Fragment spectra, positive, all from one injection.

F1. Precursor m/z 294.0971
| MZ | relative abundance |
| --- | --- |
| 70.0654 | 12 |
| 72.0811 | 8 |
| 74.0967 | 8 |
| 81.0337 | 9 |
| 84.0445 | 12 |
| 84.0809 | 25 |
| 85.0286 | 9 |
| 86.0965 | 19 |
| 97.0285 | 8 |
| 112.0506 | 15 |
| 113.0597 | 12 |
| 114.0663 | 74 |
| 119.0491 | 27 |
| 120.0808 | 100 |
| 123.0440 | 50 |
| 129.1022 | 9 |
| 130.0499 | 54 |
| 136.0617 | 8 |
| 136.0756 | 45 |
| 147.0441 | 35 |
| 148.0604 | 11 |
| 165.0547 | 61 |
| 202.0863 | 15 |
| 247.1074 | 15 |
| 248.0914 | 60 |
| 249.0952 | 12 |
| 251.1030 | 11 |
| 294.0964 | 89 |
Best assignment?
Best ion formula, uncertain: C14H16NO6+. Estimated probability 0.64. It comes off at 37 s.
Peak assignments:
m/z 70.0654 C4H8N+
m/z 72.0811 C4H10N+
m/z 81.0337 C5H5O+
m/z 84.0445 C4H6NO+
m/z 84.0809 C5H10N+
m/z 85.0286 C4H5O2+
m/z 97.0285 C5H5O2+
m/z 113.0597 C6H9O2+
m/z 119.0491 C8H7O+
m/z 120.0808 C8H10N+
m/z 123.0440 C7H7O2+
m/z 130.0499 C5H8NO3+
m/z 136.0756 C8H10NO+
m/z 147.0441 C9H7O2+
m/z 148.0604 C5H10NO4+
m/z 165.0547 C9H9O3+
m/z 202.0863 C12H12NO2+ (C2H4O4 lost)
m/z 248.0914 C13H14NO4+ (CH2O2 lost)
m/z 294.0964 C14H16NO6+ precursor

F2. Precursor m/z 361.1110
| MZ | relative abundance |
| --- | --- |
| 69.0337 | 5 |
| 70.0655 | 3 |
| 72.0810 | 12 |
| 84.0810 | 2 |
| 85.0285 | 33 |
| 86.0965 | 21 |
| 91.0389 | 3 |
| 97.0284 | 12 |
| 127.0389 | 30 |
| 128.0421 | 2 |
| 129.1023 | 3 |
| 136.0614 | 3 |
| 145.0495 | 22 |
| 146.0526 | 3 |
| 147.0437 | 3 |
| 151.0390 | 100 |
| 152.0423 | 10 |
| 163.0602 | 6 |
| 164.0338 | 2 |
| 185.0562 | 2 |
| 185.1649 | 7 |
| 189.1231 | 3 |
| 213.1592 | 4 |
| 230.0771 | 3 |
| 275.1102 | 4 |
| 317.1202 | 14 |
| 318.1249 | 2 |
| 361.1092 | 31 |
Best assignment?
Losses from the precursor: CO2 to 317.1202. Fragments with one fitting formula: 86.0965 C5H12N+, 85.0285 C4H5O2+, 72.0810 C4H10N+. It comes off at 41 s.

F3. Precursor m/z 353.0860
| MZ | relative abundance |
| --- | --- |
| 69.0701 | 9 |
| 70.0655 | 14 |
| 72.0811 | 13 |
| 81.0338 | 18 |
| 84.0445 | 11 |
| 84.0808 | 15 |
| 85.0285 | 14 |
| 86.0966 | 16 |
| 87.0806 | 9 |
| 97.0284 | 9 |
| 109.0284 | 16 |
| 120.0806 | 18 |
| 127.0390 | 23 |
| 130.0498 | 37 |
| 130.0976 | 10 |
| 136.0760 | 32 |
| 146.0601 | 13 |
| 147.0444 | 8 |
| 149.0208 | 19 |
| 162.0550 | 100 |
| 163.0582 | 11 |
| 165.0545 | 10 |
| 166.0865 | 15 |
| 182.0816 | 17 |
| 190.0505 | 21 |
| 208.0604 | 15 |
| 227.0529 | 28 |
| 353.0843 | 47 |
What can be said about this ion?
Fragments with one fitting formula: 136.0760 C8H10NO+, 130.0498 C5H8NO3+, 120.0806 C8H10N+, 87.0806 C5H11O+, 86.0966 C5H12N+, 85.0285 C4H5O2+, 84.0808 C5H10N+, 84.0445 C4H6NO+, 81.0338 C5H5O+, 72.0811 C4H10N+, 70.0655 C4H8N+, 69.0701 C5H9+. It comes off at 81 s.

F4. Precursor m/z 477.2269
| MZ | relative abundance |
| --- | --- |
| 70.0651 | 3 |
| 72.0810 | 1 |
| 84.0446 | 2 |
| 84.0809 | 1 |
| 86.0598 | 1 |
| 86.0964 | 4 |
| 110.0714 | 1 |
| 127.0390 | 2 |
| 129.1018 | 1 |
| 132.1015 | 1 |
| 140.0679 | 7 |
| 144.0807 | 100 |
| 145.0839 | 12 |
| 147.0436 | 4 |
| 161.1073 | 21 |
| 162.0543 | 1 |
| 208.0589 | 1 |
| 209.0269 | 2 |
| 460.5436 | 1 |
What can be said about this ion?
Fragments with one fitting formula: 161.1073 C10H13N2+, 144.0807 C10H10N+. It comes off at 77 s.

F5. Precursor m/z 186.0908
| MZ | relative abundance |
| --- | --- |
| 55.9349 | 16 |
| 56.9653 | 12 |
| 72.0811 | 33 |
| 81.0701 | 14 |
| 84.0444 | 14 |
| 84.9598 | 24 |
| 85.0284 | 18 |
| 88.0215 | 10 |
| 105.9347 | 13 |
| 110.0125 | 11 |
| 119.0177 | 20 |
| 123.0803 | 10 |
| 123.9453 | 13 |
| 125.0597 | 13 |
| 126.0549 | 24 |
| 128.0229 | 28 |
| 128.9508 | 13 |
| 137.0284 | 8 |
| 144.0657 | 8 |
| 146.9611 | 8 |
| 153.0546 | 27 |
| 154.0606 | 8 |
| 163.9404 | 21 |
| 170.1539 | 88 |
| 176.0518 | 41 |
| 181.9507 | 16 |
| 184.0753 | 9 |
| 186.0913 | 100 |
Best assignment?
Best ion formula, uncertain: C12H12NO+. May be an in-source fragment. Some main peaks are unassigned, so the spectrum may be mixed. It comes off at 90 s.

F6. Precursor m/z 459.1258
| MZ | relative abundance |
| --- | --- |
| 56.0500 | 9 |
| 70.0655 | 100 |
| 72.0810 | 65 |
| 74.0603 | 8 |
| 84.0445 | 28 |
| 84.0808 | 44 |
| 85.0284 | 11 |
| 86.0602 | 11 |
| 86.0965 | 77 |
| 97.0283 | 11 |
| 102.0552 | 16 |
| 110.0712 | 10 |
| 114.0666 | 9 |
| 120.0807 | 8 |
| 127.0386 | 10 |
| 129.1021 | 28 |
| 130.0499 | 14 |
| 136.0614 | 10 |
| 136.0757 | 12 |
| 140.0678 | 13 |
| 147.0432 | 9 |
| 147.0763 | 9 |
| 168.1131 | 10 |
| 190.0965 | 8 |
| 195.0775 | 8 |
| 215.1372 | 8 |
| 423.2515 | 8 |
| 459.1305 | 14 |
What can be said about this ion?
Fragments with one fitting formula: 147.0763 C5H11N2O3+, 130.0499 C5H8NO3+, 120.0807 C8H10N+, 102.0552 C4H8NO2+, 86.0965 C5H12N+, 86.0602 C4H8NO+, 85.0284 C4H5O2+, 84.0808 C5H10N+, 84.0445 C4H6NO+, 74.0603 C3H8NO+, 72.0810 C4H10N+, 70.0655 C4H8N+, 56.0500 C3H6N+. It comes off at 84 s.

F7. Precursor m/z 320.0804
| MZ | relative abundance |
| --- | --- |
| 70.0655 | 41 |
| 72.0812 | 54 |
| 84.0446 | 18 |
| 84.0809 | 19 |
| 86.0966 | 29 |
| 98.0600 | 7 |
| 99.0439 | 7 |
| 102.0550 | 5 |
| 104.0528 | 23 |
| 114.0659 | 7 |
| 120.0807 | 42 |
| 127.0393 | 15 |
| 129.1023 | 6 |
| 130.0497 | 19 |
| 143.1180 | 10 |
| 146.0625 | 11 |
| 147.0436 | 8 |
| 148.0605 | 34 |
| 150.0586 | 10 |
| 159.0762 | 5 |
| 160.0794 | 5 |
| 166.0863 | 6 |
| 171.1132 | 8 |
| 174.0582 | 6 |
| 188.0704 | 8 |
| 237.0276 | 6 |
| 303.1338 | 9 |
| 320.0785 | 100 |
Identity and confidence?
Fragments with one fitting formula: 130.0497 C5H8NO3+, 127.0393 C6H7O3+, 120.0807 C8H10N+, 114.0659 C4H8N3O+, 102.0550 C4H8NO2+, 86.0966 C5H12N+, 84.0809 C5H10N+, 84.0446 C4H6NO+, 72.0812 C4H10N+, 70.0655 C4H8N+. Formula candidates: C12H18NO7S+, score 0.22. It comes off at 65 s.

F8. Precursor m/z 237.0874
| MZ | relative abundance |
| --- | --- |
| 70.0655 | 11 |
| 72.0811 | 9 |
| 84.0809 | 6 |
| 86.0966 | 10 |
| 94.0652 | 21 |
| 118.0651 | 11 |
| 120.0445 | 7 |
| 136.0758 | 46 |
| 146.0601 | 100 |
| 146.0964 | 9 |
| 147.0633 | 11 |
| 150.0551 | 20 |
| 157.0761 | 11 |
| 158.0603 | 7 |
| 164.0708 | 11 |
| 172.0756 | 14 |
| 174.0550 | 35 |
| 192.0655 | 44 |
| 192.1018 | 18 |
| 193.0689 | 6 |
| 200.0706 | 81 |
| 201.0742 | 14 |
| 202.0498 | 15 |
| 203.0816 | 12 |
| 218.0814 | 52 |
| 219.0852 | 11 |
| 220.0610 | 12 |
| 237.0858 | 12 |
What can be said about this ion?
Tentatively Formylkynurenine, NC(CC(=O)c1ccccc1NC=O)C(=O)O (C11H12N2O4, [M+H]+). Likely class: Organooxygen compounds. Estimated probability 0.58. It comes off at 32 s.
Peak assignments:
m/z 70.0655 C4H8N+
m/z 84.0809 C5H10N+
m/z 94.0652 C6H8N+
m/z 118.0651 C8H8N+
m/z 120.0445 C7H6NO+
m/z 136.0758 C8H10NO+
m/z 146.0601 C9H8NO+ (C2H5NO3 lost)
m/z 146.0964 C10H12N+ (CHNO4 lost)
m/z 150.0551 C8H8NO2+ (C3H5NO2 lost)
m/z 157.0761 C10H9N2+ (CH4O4 lost)
m/z 158.0603 C10H8NO+ (CH5NO3 lost)
m/z 164.0708 C9H10NO2+ (C2H3NO2 lost)
m/z 174.0550 C10H8NO2+ (CH5NO2 lost)
m/z 192.0655 C10H10NO3+ (CH3NO lost)
m/z 202.0498 C11H8NO3+ (H2O + NH3 lost)
m/z 220.0610 C11H10NO4+ (NH3 lost)
m/z 237.0858 C11H13N2O4+ precursor
Chance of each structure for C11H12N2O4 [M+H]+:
0.58 Formylkynurenine, NC(CC(=O)c1ccccc1NC=O)C(=O)O
0.42 something else

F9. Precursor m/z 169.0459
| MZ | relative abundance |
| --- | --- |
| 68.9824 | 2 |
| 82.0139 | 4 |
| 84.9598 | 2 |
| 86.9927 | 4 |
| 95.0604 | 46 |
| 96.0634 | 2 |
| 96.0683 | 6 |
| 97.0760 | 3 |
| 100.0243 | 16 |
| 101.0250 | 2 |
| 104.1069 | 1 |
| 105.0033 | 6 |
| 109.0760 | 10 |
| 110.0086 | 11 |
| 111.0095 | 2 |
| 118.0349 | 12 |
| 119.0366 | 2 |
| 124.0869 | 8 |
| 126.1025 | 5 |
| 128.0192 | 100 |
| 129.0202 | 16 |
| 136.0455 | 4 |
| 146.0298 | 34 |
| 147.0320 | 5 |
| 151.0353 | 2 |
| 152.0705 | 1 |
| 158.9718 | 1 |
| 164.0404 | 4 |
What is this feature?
No annotation. It comes off at 14 s.

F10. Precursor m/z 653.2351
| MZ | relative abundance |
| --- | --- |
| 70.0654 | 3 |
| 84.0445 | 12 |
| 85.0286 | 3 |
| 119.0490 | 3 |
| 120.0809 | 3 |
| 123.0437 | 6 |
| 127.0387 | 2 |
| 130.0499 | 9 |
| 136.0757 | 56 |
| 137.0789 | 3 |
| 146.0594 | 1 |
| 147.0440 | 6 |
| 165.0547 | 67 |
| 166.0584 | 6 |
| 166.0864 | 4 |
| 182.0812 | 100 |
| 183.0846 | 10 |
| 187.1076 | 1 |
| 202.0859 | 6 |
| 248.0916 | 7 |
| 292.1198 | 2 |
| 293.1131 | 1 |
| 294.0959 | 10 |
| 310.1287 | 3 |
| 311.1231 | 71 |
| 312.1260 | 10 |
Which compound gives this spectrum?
Fragments with one fitting formula: 130.0499 C5H8NO3+, 84.0445 C4H6NO+. It comes off at 35 s.

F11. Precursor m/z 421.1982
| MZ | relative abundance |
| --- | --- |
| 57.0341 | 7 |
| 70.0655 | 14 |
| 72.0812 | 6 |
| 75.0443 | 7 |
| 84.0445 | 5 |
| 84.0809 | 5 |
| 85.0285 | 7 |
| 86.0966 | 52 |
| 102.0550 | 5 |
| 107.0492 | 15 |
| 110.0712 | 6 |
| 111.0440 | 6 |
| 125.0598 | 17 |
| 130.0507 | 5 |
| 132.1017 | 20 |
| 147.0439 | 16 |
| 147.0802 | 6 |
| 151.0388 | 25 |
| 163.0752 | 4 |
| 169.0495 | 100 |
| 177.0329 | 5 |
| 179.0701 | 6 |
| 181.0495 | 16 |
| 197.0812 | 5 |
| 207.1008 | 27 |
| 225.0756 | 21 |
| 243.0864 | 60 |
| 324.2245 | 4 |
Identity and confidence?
Formula candidates: C22H30KN4O2+, score 0.53. The first would be C22H30N4O2 as [M+K]+. Assuming C22H30KN4O2+: fragment formulas: 243.0864 C12H11N4O2+, 225.0756 C7H14KN4O2+, 207.1008 C8H16KN4+, 181.0495 C5H10KN4O+, 179.0701 C6H12KN4+, 169.0495 C4H10KN4O+, 163.0752 C10H11O2+, 151.0388 C4H8KN4+, 147.0802 C10H11O+, 147.0439 C9H7O2+, 132.1017 C6H14NO2+, 125.0598 C7H9O2+, 111.0440 C6H7O2+, 110.0712 C5H8N3+, 107.0492 C7H7O+, 102.0550 C4H8NO2+, 86.0966 C5H12N+, 85.0285 C4H5O2+, 84.0809 C5H10N+, 84.0445 C4H6NO+, 75.0443 C3H7O2+, 72.0812 C4H10N+, 70.0655 C4H8N+, 57.0341 C3H5O+. It comes off at 70 s.

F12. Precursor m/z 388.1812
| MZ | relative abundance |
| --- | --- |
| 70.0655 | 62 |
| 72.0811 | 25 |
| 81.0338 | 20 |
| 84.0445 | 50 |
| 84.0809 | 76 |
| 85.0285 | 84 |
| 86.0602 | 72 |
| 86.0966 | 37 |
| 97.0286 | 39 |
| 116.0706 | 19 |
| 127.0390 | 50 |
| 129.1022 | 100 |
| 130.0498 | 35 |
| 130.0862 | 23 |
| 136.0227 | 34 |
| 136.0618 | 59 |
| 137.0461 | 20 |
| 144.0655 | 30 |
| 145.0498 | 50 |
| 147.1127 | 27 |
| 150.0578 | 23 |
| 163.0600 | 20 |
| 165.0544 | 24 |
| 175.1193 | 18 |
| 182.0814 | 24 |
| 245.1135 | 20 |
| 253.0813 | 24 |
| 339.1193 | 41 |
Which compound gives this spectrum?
Fragments with one fitting formula: 147.1127 C6H15N2O2+, 144.0655 C6H10NO3+, 130.0498 C5H8NO3+, 116.0706 C5H10NO2+, 97.0286 C5H5O2+, 86.0966 C5H12N+, 86.0602 C4H8NO+, 85.0285 C4H5O2+, 84.0809 C5H10N+, 84.0445 C4H6NO+, 81.0338 C5H5O+, 72.0811 C4H10N+, 70.0655 C4H8N+. It comes off at 21 s.

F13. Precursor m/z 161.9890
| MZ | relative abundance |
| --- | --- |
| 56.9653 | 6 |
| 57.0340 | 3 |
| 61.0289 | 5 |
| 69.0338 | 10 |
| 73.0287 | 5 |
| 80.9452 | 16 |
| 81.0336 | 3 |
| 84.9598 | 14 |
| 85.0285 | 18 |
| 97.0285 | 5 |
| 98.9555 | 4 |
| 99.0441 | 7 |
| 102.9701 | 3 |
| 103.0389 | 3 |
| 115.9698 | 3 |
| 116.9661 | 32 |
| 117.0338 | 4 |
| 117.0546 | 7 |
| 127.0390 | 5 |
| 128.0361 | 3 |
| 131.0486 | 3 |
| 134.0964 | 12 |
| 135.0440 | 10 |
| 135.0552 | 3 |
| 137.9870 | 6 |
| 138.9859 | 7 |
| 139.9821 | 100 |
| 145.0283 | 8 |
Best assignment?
Not annotated. It comes off at 38 s.

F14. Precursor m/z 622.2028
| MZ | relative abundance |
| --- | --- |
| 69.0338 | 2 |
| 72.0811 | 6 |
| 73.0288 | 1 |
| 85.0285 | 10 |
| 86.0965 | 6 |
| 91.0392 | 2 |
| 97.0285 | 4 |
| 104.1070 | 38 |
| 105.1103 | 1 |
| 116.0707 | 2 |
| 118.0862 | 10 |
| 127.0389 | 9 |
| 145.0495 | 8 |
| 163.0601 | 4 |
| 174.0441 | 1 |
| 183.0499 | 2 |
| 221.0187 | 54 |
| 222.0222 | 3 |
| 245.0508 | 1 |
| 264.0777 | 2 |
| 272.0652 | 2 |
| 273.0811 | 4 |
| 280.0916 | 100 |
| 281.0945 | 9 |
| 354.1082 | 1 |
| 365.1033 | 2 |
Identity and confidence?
Fragments with one fitting formula: 118.0862 C5H12NO2+, 104.1070 C5H14NO+, 86.0965 C5H12N+, 85.0285 C4H5O2+, 72.0811 C4H10N+. It comes off at 18 s.

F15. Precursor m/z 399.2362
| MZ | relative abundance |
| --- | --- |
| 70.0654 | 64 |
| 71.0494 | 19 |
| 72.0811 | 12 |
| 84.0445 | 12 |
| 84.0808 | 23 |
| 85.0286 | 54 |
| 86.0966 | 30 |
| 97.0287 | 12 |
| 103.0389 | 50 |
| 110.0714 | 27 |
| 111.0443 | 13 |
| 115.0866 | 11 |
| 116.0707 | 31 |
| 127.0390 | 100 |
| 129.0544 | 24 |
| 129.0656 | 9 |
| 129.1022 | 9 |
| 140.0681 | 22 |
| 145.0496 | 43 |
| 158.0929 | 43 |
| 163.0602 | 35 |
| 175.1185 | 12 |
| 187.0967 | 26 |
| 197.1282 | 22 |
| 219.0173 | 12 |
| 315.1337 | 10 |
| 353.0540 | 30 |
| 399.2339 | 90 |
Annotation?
Best ion formula, uncertain: C17H31N6O5+. Estimated probability 0.70. It comes off at 50 s.
Peak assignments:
m/z 70.0654 C4H8N+
m/z 71.0494 C4H7O+
m/z 72.0811 C4H10N+
m/z 84.0445 C4H6NO+
m/z 84.0808 C5H10N+
m/z 85.0286 C4H5O2+
m/z 86.0966 C5H12N+
m/z 97.0287 C5H5O2+
m/z 103.0389 C4H7O3+
m/z 110.0714 C5H8N3+
m/z 111.0443 C6H7O2+
m/z 115.0866 C5H11N2O+
m/z 116.0707 C5H10NO2+
m/z 127.0390 C6H7O3+
m/z 129.0544 C6H9O3+
m/z 129.0656 C5H9N2O2+
m/z 129.1022 C6H13N2O+
m/z 145.0496 C6H9O4+
m/z 158.0929 C6H12N3O2+
m/z 163.0602 C6H11O5+
m/z 175.1185 C6H15N4O2+
m/z 197.1282 C10H17N2O2+
m/z 399.2339 C17H31N6O5+ precursor
Chance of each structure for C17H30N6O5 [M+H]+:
0.10 CC(C)CC(NC(=O)C1CCC(=O)N1)C(=O)NC(CCCN=C(N)N)C(=O)O
0.04 Pyroglutamylisoleucylarginine, CCC(C)C(NC(=O)C1CCC(=O)N1)C(=O)NC(CCCN=C(N)N)C(=O)O
0.86 something else

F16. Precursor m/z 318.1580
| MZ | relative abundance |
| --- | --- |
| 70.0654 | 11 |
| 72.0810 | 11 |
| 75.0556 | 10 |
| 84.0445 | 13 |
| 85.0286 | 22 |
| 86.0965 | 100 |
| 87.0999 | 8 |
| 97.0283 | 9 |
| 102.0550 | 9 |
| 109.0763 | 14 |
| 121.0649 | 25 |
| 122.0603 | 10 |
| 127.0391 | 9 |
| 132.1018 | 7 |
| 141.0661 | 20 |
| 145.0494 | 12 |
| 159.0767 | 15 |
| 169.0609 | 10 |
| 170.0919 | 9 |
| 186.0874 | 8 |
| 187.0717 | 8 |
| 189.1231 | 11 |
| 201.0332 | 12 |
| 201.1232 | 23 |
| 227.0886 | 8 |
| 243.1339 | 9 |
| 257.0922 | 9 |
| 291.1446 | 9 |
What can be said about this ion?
Fragments with one fitting formula: 170.0919 C7H12N3O2+, 122.0603 C7H8NO+, 109.0763 C6H9N2+, 102.0550 C4H8NO2+, 86.0965 C5H12N+, 85.0286 C4H5O2+, 84.0445 C4H6NO+, 75.0556 C2H7N2O+, 72.0810 C4H10N+, 70.0654 C4H8N+. It comes off at 44 s.

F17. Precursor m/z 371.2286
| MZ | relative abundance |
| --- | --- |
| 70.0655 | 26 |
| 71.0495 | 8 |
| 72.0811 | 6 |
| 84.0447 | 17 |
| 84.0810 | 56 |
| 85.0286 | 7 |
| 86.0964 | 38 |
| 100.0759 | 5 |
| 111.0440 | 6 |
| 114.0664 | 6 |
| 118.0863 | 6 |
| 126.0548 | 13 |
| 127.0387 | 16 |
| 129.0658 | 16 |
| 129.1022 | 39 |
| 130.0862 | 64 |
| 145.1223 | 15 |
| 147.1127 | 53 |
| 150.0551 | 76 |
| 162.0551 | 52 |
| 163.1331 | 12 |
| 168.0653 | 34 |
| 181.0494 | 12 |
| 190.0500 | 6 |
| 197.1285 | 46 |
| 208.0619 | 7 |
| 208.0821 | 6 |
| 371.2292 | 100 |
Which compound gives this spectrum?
Best ion formula, uncertain: C17H31N4O5+. Estimated probability 0.68. It comes off at 45 s.
Peak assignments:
m/z 70.0655 C4H8N+
m/z 71.0495 C4H7O+
m/z 72.0811 C4H10N+
m/z 84.0447 C4H6NO+
m/z 84.0810 C5H10N+
m/z 85.0286 C4H5O2+
m/z 86.0964 C5H12N+
m/z 100.0759 C5H10NO+
m/z 111.0440 C6H7O2+
m/z 114.0664 C4H8N3O+
m/z 118.0863 C5H12NO2+
m/z 126.0548 C6H8NO2+
m/z 127.0387 C6H7O3+
m/z 129.0658 C5H9N2O2+
m/z 129.1022 C6H13N2O+
m/z 130.0862 C6H12NO2+
m/z 145.1223 C8H17O2+
m/z 147.1127 C6H15N2O2+
m/z 150.0551 C8H8NO2+
m/z 162.0551 C9H8NO2+
m/z 163.1331 C8H19O3+
m/z 168.0653 C8H10NO3+
m/z 181.0494 C9H9O4+
m/z 190.0500 C10H8NO3+
m/z 197.1285 C10H17N2O2+
m/z 371.2292 C17H31N4O5+ precursor

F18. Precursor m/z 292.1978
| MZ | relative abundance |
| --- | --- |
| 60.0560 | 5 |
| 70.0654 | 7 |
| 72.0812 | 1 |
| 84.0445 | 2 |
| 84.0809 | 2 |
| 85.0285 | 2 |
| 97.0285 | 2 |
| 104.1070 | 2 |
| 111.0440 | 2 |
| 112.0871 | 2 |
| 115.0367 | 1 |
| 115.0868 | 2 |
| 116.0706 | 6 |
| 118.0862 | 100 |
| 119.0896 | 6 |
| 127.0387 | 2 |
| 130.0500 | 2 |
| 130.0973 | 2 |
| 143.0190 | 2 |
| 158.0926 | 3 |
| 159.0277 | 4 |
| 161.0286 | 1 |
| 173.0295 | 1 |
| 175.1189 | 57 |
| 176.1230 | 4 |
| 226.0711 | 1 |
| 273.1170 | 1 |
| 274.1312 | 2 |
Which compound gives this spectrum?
Fragments with one fitting formula: 118.0862 C5H12NO2+, 116.0706 C5H10NO2+, 70.0654 C4H8N+. It comes off at 18 s.

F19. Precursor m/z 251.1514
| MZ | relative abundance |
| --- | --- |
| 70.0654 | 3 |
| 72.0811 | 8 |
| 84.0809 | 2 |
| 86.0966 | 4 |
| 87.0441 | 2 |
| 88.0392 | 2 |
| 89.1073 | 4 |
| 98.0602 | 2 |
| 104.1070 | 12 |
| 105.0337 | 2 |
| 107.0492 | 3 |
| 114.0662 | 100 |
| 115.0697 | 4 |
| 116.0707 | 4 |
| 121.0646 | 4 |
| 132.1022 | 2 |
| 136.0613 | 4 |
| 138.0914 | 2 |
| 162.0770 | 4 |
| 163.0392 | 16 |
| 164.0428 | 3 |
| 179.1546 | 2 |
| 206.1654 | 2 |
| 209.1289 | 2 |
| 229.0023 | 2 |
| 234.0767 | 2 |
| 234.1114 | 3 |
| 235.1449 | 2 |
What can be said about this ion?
Fragments with one fitting formula: 104.1070 C5H14NO+, 72.0811 C4H10N+. It comes off at 45 s.

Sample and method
Sample origin: Mus musculus
Acquired on: Q Exactive
Study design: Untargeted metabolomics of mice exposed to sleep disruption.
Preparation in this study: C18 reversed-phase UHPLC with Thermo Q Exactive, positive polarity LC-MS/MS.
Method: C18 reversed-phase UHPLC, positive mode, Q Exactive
Strain: C57BL/6N
Treatment: sleep disruption (group not specified)
Project: ONR MouseStudy
